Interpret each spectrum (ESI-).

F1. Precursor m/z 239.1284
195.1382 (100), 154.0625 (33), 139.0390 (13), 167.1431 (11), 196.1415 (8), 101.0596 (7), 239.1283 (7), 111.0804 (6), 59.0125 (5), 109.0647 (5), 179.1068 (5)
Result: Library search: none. No formula scored well. Precursor loses CO2 to 195.1382. Low-mass fragments fit 154.0625 C6H8N3O2-. CE 27.5.

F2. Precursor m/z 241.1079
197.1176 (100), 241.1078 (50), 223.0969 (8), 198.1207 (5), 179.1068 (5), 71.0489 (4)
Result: Best ion formula, uncertain: C12H17O5-. The call may need more than this one scan. CE 27.5.

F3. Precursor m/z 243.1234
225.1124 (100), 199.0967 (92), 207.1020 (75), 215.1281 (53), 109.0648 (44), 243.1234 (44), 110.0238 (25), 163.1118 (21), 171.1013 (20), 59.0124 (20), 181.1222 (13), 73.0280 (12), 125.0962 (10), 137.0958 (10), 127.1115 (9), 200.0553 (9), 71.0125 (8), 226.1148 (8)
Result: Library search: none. No formula scored well. Precursor loses H2O to 225.1124, CO to 215.1281, 2 H2O to 207.1020. CE 27.5.

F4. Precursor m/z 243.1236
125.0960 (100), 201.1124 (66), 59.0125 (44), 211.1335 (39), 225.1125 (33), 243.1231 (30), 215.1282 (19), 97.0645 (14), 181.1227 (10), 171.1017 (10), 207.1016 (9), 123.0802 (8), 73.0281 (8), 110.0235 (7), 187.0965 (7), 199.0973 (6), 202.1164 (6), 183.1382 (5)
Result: Ion formula C12H19O5-; adduct and structure open. CE 27.5.

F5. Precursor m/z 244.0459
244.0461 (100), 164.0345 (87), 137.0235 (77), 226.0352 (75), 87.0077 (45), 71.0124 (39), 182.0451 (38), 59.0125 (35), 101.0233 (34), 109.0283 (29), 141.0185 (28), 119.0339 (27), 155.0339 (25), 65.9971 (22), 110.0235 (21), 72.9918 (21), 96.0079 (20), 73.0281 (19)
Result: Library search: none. No formula scored well. Precursor loses H2O to 226.0352. CE 27.5.

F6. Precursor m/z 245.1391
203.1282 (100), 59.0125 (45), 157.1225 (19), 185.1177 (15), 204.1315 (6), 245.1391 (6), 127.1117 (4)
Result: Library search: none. No formula scored well. Precursor loses C2H2O to 203.1282, C2H4O2 to 185.1177. CE 27.5.

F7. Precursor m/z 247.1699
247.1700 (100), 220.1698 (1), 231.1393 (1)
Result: Likely formula C16H24O2 ([M-H]-, ion C16H23O2-). CE 27.5.

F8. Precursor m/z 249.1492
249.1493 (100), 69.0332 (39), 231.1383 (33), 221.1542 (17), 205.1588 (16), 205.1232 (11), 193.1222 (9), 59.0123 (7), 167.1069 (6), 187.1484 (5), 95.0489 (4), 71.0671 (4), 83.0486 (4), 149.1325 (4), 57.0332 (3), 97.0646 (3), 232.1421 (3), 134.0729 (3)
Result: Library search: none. No formula scored well. Precursor loses H2O to 231.1383, CO to 221.1542, CO2 to 205.1588. Low-mass fragments fit 134.0729 C7H8N3-. CE 27.5.

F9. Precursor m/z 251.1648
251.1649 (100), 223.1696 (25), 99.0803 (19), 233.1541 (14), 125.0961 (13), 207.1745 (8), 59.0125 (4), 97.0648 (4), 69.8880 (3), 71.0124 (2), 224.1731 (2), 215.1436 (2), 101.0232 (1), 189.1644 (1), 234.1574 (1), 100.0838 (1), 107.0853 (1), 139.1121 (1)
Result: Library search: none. No formula scored well. Precursor loses H2O to 233.1541, CO to 223.1696, CO2 to 207.1745. CE 27.5.

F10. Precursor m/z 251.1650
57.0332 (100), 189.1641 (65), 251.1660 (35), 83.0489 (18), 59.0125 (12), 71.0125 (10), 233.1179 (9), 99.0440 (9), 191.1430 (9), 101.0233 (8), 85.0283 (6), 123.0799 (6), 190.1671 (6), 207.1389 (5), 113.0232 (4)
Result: Ion formula C15H23O3-; adduct and structure open. CE 27.5.

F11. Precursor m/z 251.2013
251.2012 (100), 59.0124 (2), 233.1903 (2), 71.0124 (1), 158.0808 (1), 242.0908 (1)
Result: Best ion formula, uncertain: C16H27O2-. CE 27.5.

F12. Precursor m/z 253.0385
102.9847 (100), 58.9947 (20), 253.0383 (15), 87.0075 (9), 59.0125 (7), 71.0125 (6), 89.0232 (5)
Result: Likely formula C8H14O7S ([M-H]-, ion C8H13O7S-). CE 27.5.

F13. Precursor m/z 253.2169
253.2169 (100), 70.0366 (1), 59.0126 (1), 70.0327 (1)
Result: Best ion formula, uncertain: C16H29O2-. CE 27.5.

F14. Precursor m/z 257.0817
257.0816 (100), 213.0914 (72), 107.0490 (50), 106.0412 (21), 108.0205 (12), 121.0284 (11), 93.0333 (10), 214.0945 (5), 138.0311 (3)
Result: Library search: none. No formula scored well. Precursor loses CO2 to 213.0914. Low-mass fragments fit 108.0205 C4H2N3O-, 106.0412 C5H4N3-. CE 27.5.

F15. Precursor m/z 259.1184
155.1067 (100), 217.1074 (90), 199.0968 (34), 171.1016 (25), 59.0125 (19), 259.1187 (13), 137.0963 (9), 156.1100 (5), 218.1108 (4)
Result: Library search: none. No formula scored well. Precursor loses C2H2O to 217.1074, C2H4O2 to 199.0968. CE 27.5.

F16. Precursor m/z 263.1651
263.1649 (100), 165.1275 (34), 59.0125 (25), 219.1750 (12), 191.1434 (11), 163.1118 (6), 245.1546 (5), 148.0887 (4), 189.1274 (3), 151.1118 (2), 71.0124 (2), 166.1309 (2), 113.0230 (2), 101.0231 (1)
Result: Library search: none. No formula scored well. Precursor loses H2O to 245.1546, CO2 to 219.1750. Low-mass fragments fit 148.0887 C8H10N3-. CE 27.5.

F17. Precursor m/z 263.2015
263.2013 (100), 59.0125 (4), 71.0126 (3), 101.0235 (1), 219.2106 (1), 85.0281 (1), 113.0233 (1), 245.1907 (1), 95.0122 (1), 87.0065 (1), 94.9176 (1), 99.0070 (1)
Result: Ion formula C17H27O2-; adduct and structure open. CE 27.5.

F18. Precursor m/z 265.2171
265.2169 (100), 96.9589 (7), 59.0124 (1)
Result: Best ion formula, uncertain: C17H29O2-. CE 27.5.

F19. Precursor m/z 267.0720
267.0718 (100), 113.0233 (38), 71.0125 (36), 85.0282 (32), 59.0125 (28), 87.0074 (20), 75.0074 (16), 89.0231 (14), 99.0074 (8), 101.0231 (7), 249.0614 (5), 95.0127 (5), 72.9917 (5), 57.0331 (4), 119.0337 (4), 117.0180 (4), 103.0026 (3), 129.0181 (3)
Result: Best ion formula, uncertain: C9H15O9-. The call may need more than this one scan. CE 27.5.

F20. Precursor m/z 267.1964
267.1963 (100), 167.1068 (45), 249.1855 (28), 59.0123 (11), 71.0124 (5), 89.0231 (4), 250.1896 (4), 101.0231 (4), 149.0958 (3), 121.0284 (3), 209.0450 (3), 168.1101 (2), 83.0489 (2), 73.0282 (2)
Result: Best ion formula, uncertain: C16H27O3-. The call may need more than this one scan. CE 27.5.

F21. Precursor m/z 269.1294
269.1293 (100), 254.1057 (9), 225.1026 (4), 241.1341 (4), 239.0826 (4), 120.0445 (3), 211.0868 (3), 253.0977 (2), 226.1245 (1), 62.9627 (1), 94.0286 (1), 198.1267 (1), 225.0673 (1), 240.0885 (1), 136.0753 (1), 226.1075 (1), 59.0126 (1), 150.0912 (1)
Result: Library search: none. No formula scored well. Precursor loses CO to 241.1341, HNCO to 226.1245. CE 27.5.

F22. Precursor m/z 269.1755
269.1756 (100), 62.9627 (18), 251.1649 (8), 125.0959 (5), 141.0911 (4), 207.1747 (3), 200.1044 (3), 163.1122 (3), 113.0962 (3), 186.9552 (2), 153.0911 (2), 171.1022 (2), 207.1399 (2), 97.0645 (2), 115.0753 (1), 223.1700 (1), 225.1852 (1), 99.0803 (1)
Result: Ion formula C15H25O4-; adduct and structure open. CE 27.5.

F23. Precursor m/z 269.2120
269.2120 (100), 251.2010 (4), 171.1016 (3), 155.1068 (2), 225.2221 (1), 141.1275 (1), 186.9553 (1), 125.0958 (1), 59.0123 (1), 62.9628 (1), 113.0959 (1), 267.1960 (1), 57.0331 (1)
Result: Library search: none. No formula scored well. Precursor loses H2O to 251.2010, CO2 to 225.2221. CE 27.5.

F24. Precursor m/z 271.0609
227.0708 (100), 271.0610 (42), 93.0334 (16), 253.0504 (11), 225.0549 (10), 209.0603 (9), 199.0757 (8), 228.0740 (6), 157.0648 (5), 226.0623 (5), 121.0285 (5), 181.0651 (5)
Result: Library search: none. No formula scored well. Precursor loses H2O to 253.0504, CO2 to 227.0708. CE 27.5.

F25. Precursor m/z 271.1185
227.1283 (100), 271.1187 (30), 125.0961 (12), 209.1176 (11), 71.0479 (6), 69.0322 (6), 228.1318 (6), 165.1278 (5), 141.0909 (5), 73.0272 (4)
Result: Best ion formula, uncertain: C13H19O6-. The call may need more than this one scan. CE 27.5.

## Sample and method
Study organism: Hydrangea macrophylla
Instrument: Q Exactive
Dataset: Reference metabolome of Hydrangea macrophylla, several tissues, redundant spectra removed
